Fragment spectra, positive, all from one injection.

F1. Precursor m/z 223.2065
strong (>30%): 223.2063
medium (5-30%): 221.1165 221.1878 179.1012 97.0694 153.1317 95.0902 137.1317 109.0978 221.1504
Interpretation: Ion formula probably C15H27O+. tR 9.4 min.

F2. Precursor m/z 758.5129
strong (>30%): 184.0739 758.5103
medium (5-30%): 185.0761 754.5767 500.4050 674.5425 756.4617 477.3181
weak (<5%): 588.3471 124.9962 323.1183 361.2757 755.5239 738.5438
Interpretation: Ion formula probably C44H73NO7P+. tR 10.3 min.
Fragment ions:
  184.0739 = C5H15NO4P+
  361.2757 = C23H37O3+
  588.3471 = C33H51NO6P+
  758.5103 = precursor

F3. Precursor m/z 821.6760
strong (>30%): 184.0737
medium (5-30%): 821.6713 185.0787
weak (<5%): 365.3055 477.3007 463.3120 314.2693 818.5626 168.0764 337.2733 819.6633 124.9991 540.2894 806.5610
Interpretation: Ion formula probably C45H94N2O8P+. tR 9.7 min.
Fragment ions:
  184.0737 = C5H15NO4P+
  365.3055 = C23H41O3+
  821.6713 = precursor

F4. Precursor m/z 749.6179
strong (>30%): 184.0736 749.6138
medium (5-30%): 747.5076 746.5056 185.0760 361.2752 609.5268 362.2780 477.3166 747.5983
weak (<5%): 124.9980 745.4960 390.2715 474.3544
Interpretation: Tentatively the lipid PC O-33:1 (C41H82NO7P, [M+NH4]+). A better scan would help confirm this. tR 10.4 min.
Fragment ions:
  124.9980 = C4HN2O3+
  184.0736 = C5H15NO4P+
  609.5268 = C34H74O6P+
  749.6138 = precursor

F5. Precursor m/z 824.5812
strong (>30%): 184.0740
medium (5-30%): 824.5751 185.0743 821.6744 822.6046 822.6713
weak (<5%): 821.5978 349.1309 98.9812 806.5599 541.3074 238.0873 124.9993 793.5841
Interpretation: Likely formula C46H82NO9P ([M+H]+, ion C46H83NO9P+). Likely class: Glycerophospholipids. tR 10.2 min.
Fragment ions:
  184.0740 = C5H15NO4P+
  824.5751 = precursor

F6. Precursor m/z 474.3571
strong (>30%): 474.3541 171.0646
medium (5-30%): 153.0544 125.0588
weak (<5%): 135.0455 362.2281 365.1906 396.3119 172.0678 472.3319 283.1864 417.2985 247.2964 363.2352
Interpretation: Candidate ion formulas, none certain: C29H48NO4+ (score 0.59, explains 58%). Under C29H48NO4+: fragment formulas: 417.2985 C26H41O4+, 396.3119 C23H42NO4+, 171.0646 C8H11O4+, 153.0544 C8H9O3+, 135.0455 C8H7O2+, 125.0588 C7H9O2+. tR 10.4 min.

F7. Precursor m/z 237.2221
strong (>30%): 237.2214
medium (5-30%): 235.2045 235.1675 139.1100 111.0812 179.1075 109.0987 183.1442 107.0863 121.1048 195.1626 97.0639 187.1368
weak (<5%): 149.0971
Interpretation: Ion formula probably C16H29O+. tR 9.5 min.

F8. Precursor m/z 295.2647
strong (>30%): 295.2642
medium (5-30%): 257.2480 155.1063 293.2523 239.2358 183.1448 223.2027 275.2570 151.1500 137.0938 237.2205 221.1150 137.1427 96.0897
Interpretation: Ion formula probably C19H35O2+. A better scan would help confirm this. tR 9.6 min.

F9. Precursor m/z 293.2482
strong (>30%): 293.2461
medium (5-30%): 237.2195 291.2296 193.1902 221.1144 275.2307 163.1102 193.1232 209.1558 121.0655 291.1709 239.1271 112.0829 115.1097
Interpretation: Ion formula probably C19H33O2+. A better scan would help confirm this. tR 9.4 min.

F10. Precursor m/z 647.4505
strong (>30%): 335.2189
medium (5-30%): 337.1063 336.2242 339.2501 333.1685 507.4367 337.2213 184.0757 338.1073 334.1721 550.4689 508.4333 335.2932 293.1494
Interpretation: Ion formula probably C36H64NaO8+. A better scan would help confirm this. tR 9.4 min.
Fragment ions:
  335.2189 = C18H32NaO4+
  337.2213 = C16H33O7+
  339.2501 = C18H36NaO4+
  507.4367 = C30H60NaO4+

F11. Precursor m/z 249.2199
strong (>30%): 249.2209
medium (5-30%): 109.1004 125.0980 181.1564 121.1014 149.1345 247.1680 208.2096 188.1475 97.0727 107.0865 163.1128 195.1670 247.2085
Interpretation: The ion is C15H30NaO+. This ion alone may not settle the call. tR 9.7 min.

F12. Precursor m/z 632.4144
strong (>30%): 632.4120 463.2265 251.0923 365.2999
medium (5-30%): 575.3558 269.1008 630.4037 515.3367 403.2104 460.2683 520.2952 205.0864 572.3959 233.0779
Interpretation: Precursor loses C2H4O2 to 572.3959. tR 9.6 min.

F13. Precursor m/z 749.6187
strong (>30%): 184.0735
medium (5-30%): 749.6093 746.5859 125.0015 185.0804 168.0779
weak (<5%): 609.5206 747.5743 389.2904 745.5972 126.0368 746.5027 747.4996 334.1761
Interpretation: Tentatively the lipid PC O-33:1 (C41H82NO7P, [M+NH4]+). tR 9.8 min.
Fragment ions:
  168.0779 = C5H15NO3P+
  184.0735 = C5H15NO4P+
  185.0804 = C9H13O4+
  609.5206 = C34H74O6P+
  749.6093 = precursor

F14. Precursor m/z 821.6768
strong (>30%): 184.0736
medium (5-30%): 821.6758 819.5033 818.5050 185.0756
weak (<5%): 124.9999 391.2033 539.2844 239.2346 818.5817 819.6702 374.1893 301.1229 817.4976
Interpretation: Ion formula probably C45H94N2O8P+. tR 10.2 min.
Fragment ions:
  124.9999 = C2H6O4P+
  184.0736 = C5H15NO4P+
  821.6758 = precursor

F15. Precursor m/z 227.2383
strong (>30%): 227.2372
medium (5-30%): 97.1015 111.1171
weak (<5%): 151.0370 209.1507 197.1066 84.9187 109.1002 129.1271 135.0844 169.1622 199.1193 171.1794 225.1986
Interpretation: Likely formula C15H30O ([M+H]+, ion C15H31O+). Likely class: Organooxygen compounds. A better scan would help confirm this. tR 9.7 min.
Chance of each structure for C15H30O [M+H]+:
  2-pentadecanone, CCCCCCCCCCCCCC(C)=O: 5%
  8-pentadecanone, CCCCCCCC(=O)CCCCCCC: 5%
  something else: 90%
Fragment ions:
  97.1015 = C7H13+
  109.1002 = C8H13+
  111.1171 = C8H15+
  129.1271 = C8H17O+
  227.2372 = precursor

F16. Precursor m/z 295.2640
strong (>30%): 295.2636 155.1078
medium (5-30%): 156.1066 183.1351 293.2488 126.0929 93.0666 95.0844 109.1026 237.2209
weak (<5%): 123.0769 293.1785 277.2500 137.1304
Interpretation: Ion formula probably C19H35O2+. tR 10.0 min.
Chance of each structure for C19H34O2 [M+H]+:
  Sterculic acid, CCCCCCCCC1=C(CCCCCCCC(=O)O)C1: 6%
  5-methyl-3-tetradecylideneoxolan-2-one, CCCCCCCCCCCCCC=C1CC(C)OC1=O: 5%
  2-methyl-4-tetradecyl-2H-furan-5-one, CCCCCCCCCCCCCCC1=CC(C)OC1=O: 3%
  something else: 86%
Fragment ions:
  109.1026 = C8H13+
  155.1078 = C9H15O2+
  237.2209 = C16H29O+
  295.2636 = precursor

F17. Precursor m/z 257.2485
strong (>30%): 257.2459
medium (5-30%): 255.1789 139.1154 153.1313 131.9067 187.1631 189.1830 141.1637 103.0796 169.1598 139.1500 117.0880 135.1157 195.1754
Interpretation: The ion is C16H33O2+. A better scan would help confirm this. tR 9.6 min.

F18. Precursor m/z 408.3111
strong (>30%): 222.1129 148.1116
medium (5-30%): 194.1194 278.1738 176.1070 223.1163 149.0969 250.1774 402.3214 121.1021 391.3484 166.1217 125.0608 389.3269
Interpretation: Likely formula C24H41NO4 ([M+H]+, ion C24H42NO4+). tR 9.6 min.
Fragment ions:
  121.1021 = C9H13+
  125.0608 = C7H9O2+
  148.1116 = C10H14N+
  149.0969 = C10H13O+
  166.1217 = C10H16NO+
  176.1070 = C11H14NO+
  194.1194 = C11H16NO2+
  222.1129 = C12H16NO3+
  278.1738 = C16H24NO3+

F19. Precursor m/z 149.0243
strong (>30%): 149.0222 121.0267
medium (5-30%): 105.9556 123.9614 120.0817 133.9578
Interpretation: Reads as inorganic or metal-containing ion. A better scan would help confirm this. tR 10.5 min.

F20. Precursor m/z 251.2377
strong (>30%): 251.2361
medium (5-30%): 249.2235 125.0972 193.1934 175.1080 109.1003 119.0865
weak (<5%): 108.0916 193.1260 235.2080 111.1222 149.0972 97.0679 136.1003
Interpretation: Ion formula probably C17H31O+. tR 9.8 min.

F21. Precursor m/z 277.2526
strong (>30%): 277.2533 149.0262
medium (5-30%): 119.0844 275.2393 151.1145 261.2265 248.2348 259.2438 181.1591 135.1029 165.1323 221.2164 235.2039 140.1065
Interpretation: Likely formula C19H32O ([M+H]+, ion C19H33O+). tR 9.7 min.

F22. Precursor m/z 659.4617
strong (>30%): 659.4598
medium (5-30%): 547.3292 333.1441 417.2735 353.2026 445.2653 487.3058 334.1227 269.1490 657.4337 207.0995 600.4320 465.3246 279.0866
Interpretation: Likely formula C36H64N2O7 ([M+Na]+, ion C36H64N2NaO7+). A better scan would help confirm this. tR 10.3 min.
Fragment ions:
  445.2653 = C23H38N2NaO5+
  465.3246 = C27H45O6+
  487.3058 = C27H44NaO6+
  600.4320 = C36H58NO6+
  659.4598 = precursor

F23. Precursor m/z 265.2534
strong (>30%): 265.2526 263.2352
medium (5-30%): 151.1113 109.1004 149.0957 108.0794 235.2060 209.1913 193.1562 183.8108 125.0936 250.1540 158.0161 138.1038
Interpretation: Ion formula probably C18H33O+. tR 9.5 min.

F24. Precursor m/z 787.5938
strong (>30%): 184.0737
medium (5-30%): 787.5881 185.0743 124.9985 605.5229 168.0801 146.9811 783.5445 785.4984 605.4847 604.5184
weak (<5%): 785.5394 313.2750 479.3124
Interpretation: Ion formula probably C43H84N2O8P+. tR 10.0 min.
Fragment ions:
  124.9985 = C4HN2O3+
  184.0737 = C5H15NO4P+
  479.3124 = C24H48O7P+
  787.5881 = precursor

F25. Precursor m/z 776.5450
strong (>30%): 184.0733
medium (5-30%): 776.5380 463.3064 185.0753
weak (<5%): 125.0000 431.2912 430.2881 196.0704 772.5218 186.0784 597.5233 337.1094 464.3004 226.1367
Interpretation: Ion formula probably C41H79NO10P+. tR 9.6 min.
Fragment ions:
  125.0000 = C2H6O4P+
  184.0733 = C5H15NO4P+
  431.2912 = C23H44O5P+
  776.5380 = precursor

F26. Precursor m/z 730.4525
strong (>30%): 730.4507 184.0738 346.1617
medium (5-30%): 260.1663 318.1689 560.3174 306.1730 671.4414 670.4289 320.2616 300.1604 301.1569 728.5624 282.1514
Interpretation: Precursor loses C2H4O2 to 670.4289. Candidate ion formulas, none certain: C41H64NO10+ (score 0.13, explains 83%). tR 10.2 min.

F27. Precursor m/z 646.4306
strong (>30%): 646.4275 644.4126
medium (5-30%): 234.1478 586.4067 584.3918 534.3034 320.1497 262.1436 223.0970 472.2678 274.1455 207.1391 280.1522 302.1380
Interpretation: Ion formula probably C35H61NNaO8+. A better scan would help confirm this. tR 10.2 min.
Fragment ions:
  207.1391 = C13H19O2+
  223.0970 = C12H15O4+
  274.1455 = C16H20NO3+
  280.1522 = C13H23NNaO4+
  472.2678 = C25H39NNaO6+
  534.3034 = C27H45NNaO8+
  586.4067 = C33H57NNaO6+
  646.4275 = precursor

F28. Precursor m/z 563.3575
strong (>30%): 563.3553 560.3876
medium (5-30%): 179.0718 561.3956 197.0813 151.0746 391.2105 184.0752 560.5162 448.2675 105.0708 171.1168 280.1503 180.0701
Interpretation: Ion formula probably C30H52NaO8+. A better scan would help confirm this. tR 10.2 min.
Fragment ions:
  105.0708 = C8H9+
  171.1168 = C13H15+
  179.0718 = C10H11O3+
  197.0813 = C10H13O4+
  391.2105 = C20H32NaO6+
  563.3553 = precursor

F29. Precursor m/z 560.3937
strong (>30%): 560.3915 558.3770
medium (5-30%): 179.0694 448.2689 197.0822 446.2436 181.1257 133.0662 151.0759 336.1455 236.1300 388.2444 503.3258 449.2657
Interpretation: Ion formula probably C31H55NNaO6+. A better scan would help confirm this. tR 10.3 min.

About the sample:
Organism or sample type: Tunicata
Instrument: Bruker Maxis qTOF
Study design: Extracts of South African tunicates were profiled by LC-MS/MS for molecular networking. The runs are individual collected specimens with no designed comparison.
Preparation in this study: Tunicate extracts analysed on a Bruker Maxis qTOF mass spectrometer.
Material: tunicate extract
Setting: South Africa marine collection
Method: Bruker Maxis qTOF
Dataset: South African Tunicate Collection
